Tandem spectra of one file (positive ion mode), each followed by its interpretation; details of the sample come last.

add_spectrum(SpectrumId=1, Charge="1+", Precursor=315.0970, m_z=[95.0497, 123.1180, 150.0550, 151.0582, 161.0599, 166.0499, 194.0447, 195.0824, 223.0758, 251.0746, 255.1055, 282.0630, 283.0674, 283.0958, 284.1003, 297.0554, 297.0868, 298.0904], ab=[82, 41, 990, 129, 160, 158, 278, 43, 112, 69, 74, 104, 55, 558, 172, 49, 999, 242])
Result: Mass differences fit H2O to 297.0868. Fragments with one fitting formula: 95.0497 C6H7O+. RT 4.4 min.

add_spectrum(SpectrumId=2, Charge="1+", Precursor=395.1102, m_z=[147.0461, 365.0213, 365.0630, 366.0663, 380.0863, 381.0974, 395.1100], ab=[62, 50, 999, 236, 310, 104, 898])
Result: [M+Na]+ of C20H20O7; best candidate, uncertain: Tangeritin, COc1ccc(-c2cc(=O)c3c(OC)c(OC)c(OC)c(OC)c3o2)cc1. RT 4.7 min.
Possible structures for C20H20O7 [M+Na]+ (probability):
- Tangeritin, COc1ccc(-c2cc(=O)c3c(OC)c(OC)c(OC)c(OC)c3o2)cc1 (0.67)
- 5,6,7,8-tetramethoxy-2-(2-methoxyphenyl)chromen-4-one, COc1ccccc1-c1cc(=O)c2c(OC)c(OC)c(OC)c(OC)c2o1 (0.05)
- Sinensetin, COc1ccc(-c2cc(=O)c3c(OC)c(OC)c(OC)cc3o2)cc1OC (0.04)
- not listed (0.24)
Assigned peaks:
- m/z 365.0630 C18H14NaO7+ (loss of C2H6)
- m/z 380.0863 C19H17NaO7+•
- m/z 381.0974 C19H18NaO7+ (loss of CH2)
- m/z 395.1100 C20H20NaO7+ (precursor)

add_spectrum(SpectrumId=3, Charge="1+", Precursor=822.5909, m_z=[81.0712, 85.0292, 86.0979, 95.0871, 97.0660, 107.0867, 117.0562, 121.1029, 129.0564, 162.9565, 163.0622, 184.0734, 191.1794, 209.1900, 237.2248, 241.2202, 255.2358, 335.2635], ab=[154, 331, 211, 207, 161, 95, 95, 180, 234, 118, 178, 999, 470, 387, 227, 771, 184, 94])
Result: Fragments with one fitting formula: 85.0292 C4H5O2+. RT 6.5 min.

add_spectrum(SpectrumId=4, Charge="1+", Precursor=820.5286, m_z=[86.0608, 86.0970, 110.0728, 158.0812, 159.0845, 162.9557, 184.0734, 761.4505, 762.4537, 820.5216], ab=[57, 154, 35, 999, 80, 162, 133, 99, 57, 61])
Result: Fragments with one fitting formula: 86.0970 C5H12N+, 86.0608 C4H8NO+. RT 6.1 min.

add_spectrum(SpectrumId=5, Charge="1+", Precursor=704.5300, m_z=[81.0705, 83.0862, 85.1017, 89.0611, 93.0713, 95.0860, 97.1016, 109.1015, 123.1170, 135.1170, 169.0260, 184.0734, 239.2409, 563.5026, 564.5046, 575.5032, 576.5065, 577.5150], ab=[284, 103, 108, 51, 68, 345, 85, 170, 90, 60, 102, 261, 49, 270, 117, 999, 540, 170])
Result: Tentative composition C38H74NO10+. This spectrum alone may not be enough to confirm it. RT 5.8 min.
Assigned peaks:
- m/z 81.0705 C6H9+
- m/z 83.0862 C6H11+
- m/z 85.1017 C6H13+
- m/z 95.0860 C7H11+
- m/z 97.1016 C7H13+
- m/z 109.1015 C8H13+
- m/z 123.1170 C9H15+
- m/z 135.1170 C10H15+
- m/z 184.0734 C9H12O4+•
- m/z 575.5032 C37H67O4+

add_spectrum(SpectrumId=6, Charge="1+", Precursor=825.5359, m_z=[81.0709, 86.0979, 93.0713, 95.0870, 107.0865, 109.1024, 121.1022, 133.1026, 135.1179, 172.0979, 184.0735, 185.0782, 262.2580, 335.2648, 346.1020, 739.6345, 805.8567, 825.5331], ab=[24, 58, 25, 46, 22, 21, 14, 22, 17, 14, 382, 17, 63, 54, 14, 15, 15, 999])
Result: Fragments with one fitting formula: 107.0865 C8H11+, 81.0709 C6H9+. RT 5.7 min.

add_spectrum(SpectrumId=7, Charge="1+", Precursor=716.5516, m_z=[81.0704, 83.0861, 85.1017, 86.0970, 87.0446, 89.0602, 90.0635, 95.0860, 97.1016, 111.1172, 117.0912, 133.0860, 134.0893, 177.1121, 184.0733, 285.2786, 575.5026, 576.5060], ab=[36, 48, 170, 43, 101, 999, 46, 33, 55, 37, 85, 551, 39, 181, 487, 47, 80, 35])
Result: Fragments with one fitting formula: 117.0912 C6H13O2+, 97.1016 C7H13+, 89.0602 C4H9O2+, 87.0446 C4H7O2+, 85.1017 C6H13+. Often a marker: 89.0602 (polyethylene glycol unit); isomers are possible. RT 5.7 min.

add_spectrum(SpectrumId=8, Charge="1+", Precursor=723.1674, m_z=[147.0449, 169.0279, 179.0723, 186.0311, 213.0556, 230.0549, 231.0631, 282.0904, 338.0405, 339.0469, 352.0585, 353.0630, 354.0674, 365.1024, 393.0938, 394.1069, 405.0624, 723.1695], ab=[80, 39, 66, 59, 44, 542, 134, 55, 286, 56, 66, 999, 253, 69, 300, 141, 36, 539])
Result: Tentative composition C37H32NaO14+. Another ion of the same compound would help confirm this. RT 4.7 min.
Assigned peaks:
- m/z 147.0449 C9H7O2+
- m/z 213.0556 C13H9O3+
- m/z 230.0549 C11H11NaO4+•
- m/z 231.0631 C11H12NaO4+
- m/z 338.0405 C16H11NaO7+•
- m/z 353.0630 C17H14NaO7+
- m/z 394.1069 C22H18O7+•
- m/z 723.1695 C37H32NaO14+ (precursor)

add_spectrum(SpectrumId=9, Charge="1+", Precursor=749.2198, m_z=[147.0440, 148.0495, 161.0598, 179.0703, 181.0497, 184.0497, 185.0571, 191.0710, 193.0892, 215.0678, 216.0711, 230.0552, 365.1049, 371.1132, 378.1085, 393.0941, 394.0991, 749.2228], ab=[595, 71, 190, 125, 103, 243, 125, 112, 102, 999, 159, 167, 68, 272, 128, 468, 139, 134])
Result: Likely formula C40H38O13 ([M+Na]+, ion C40H38NaO13+). RT 5.0 min.
Assigned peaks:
- m/z 147.0440 C9H7O2+
- m/z 161.0598 C10H9O2+
- m/z 179.0703 C10H11O3+
- m/z 181.0497 C9H9O4+
- m/z 184.0497 C10H9NaO2+•
- m/z 185.0571 C10H10NaO2+
- m/z 191.0710 C11H11O3+
- m/z 215.0678 C11H12NaO3+
- m/z 230.0552 C11H11NaO4+•
- m/z 371.1132 C20H19O7+
- m/z 378.1085 C20H19NaO6+•
- m/z 749.2228 C40H38NaO13+ (precursor)

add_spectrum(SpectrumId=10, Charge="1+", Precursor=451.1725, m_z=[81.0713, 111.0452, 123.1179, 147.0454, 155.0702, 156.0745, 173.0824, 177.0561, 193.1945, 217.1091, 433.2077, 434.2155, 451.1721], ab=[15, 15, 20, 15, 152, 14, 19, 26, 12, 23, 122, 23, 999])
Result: Tentative composition C24H28NaO7+. Another ion of the same compound would help confirm this. RT 4.5 min.
Assigned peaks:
- m/z 111.0452 C6H7O2+
- m/z 123.1179 C9H15+
- m/z 147.0454 C9H7O2+
- m/z 155.0702 C8H11O3+
- m/z 173.0824 C8H13O4+
- m/z 177.0561 C10H9O3+
- m/z 451.1721 C24H28NaO7+ (precursor)

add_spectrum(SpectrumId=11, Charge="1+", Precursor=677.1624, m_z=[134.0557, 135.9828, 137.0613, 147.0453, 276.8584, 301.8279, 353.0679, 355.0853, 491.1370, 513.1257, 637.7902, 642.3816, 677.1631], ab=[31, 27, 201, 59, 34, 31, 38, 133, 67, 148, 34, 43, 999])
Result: Tentative composition C36H30NaO12+. Another ion of the same compound would help confirm this. RT 4.4 min.

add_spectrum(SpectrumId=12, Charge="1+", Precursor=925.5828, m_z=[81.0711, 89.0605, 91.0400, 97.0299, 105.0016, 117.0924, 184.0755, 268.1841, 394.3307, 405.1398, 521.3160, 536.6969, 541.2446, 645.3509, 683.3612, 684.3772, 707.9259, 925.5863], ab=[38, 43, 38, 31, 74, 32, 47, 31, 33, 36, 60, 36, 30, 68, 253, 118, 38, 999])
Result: Fragments with one fitting formula: 91.0400 C3H7O3+, 89.0605 C4H9O2+. Often a marker: 89.0605 (polyethylene glycol unit); isomers are possible. RT 6.6 min.

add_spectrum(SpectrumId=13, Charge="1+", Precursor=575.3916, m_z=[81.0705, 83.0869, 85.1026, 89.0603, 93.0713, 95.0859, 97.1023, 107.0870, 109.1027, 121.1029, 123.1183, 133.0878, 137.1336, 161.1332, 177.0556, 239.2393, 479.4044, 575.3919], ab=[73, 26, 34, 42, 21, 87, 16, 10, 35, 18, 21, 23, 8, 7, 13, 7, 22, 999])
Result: Composition C29H60KO8+; not identified further. Another ion of the same compound would help confirm this. RT 5.9 min.

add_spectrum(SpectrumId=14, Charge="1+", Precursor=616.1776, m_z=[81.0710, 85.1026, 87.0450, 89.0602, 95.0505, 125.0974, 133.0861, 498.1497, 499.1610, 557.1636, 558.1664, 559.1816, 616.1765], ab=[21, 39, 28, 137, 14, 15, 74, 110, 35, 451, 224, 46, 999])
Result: Fragments with one fitting formula: 89.0602 C4H9O2+, 87.0450 C4H7O2+. Often a marker: 89.0602 (polyethylene glycol unit); isomers are possible. RT 5.1 min.

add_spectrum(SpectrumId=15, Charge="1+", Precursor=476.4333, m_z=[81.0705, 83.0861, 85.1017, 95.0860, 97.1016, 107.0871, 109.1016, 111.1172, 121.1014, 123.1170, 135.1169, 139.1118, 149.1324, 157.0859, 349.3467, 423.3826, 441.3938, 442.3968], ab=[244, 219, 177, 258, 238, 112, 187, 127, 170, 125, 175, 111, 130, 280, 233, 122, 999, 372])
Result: Fragments with one fitting formula: 149.1324 C11H17+, 135.1169 C10H15+, 123.1170 C9H15+, 121.1014 C9H13+, 111.1172 C8H15+, 109.1016 C8H13+, 97.1016 C7H13+, 95.0860 C7H11+, 85.1017 C6H13+, 83.0861 C6H11+, 81.0705 C6H9+. RT 6.0 min.

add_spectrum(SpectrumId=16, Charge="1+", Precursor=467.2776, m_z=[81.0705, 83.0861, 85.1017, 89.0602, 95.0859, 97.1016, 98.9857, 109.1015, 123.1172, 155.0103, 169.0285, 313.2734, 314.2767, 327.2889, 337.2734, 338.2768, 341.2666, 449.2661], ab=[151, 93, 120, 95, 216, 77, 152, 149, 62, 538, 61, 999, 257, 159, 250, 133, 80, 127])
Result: Tentative composition C22H44O8P+. RT 5.3 min.
Assigned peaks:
- m/z 81.0705 C6H9+
- m/z 83.0861 C6H11+
- m/z 85.1017 C6H13+
- m/z 89.0602 C4H9O2+
- m/z 95.0859 C7H11+
- m/z 97.1016 C7H13+
- m/z 109.1015 C8H13+
- m/z 123.1172 C9H15+
- m/z 155.0103 C3H8O5P+
- m/z 313.2734 C19H37O3+
- m/z 337.2734 C21H37O3+
- m/z 449.2661 C22H42O7P+ (loss of H2O)

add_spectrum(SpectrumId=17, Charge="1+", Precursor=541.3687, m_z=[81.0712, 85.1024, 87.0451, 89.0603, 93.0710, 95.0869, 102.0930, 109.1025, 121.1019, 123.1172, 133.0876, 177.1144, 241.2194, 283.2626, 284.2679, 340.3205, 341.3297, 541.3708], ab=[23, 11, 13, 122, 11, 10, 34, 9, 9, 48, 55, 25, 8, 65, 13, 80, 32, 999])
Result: Tentative composition C28H54NaO8+. Another ion of the same compound would help confirm this. RT 5.5 min.

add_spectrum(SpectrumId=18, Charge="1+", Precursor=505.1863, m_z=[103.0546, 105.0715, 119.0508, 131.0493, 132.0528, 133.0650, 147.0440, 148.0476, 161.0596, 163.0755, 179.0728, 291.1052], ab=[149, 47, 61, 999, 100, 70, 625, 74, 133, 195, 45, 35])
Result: Tentative composition C29H29O8+. Another ion of the same compound would help confirm this. RT 4.8 min.
Assigned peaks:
- m/z 103.0546 C8H7+
- m/z 131.0493 C9H7O+
- m/z 133.0650 C9H9O+
- m/z 147.0440 C9H7O2+
- m/z 161.0596 C10H9O2+
- m/z 163.0755 C10H11O2+

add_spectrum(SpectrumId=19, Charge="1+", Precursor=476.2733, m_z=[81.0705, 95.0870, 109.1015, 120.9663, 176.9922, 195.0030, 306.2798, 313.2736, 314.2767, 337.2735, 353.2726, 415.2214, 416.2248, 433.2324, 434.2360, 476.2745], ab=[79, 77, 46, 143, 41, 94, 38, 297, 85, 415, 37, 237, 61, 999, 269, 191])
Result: A weak lead: LPE 16:0, C21H44NO7P, [M+Na]+. RT 5.2 min.
Assigned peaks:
- m/z 81.0705 C6H9+
- m/z 109.1015 C8H13+
- m/z 176.9922 C3H7NaO5P+
- m/z 195.0030 C3H9NaO6P+
- m/z 313.2736 C19H37O3+
- m/z 337.2735 C19H38NaO3+
- m/z 433.2324 C19H39NaO7P+ (loss of C2H5N)
- m/z 476.2745 C21H44NNaO7P+ (precursor)

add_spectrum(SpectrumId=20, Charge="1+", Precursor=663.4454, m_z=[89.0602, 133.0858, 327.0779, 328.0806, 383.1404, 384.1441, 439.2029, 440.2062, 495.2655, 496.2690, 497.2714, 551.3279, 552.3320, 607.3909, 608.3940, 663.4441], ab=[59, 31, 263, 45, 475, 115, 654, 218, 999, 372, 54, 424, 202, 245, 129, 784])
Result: Composition C33H68KO10+; not identified further. Another ion of the same compound would help confirm this. Some main peaks are unassigned, so the spectrum may be mixed. RT 5.9 min.

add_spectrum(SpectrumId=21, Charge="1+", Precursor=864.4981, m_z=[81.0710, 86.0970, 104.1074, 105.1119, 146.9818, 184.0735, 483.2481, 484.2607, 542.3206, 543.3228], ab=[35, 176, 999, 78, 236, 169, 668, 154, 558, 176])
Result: Fragments with one fitting formula: 104.1074 C5H14NO+, 86.0970 C5H12N+. Often a marker: 104.1074 (choline); isomers are possible. RT 5.1 min.

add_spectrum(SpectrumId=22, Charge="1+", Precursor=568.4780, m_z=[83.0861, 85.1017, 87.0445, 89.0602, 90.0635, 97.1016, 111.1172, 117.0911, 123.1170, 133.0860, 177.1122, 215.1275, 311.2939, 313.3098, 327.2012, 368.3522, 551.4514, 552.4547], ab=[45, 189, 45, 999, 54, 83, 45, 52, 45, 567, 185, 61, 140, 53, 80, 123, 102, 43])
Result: Tentatively CCCCCCCCCCCCCCCCOCCOCCOCCOCCOCCOCCOCCO or a related isomer (C30H62O8, [M+NH4]+). RT 6.0 min.
Possible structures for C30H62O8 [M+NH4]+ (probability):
- CCCCCCCCCCCCCCCCOCCOCCOCCOCCOCCOCCOCCO (0.68)
- not listed (0.32)
Assigned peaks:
- m/z 83.0861 C6H11+
- m/z 85.1017 C6H13+
- m/z 87.0445 C4H7O2+
- m/z 97.1016 C7H13+
- m/z 111.1172 C8H15+
- m/z 117.0911 C6H13O2+
- m/z 123.1170 C9H15+
- m/z 327.2012 C14H31O8+
- m/z 551.4514 C30H63O8+ (loss of NH3)

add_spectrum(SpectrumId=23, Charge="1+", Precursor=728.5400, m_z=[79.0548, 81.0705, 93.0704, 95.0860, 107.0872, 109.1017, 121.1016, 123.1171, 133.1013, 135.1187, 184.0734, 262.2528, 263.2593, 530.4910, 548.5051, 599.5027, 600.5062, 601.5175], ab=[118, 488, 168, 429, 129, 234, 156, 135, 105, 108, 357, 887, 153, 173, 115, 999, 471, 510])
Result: Fragments with one fitting formula: 133.1013 C10H13+, 123.1171 C9H15+, 121.1016 C9H13+, 109.1017 C8H13+, 95.0860 C7H11+, 93.0704 C7H9+, 81.0705 C6H9+, 79.0548 C6H7+. RT 6.6 min.

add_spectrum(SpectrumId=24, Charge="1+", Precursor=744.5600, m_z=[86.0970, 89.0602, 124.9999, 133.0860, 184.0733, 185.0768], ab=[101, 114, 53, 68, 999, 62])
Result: Fragments with one fitting formula: 89.0602 C4H9O2+, 86.0970 C5H12N+. RT 5.6 min.

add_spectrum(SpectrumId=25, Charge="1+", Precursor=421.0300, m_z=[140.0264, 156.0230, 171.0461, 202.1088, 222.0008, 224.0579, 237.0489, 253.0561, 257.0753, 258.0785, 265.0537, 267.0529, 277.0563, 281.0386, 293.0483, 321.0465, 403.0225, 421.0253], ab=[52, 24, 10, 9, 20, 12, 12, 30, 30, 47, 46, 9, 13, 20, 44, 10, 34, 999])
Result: No annotation. RT 4.6 min.

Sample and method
Organism: Zea mays
Instrument: Q-Exactive
Sample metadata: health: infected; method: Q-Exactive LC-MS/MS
Project: 3D-Maize I
Repository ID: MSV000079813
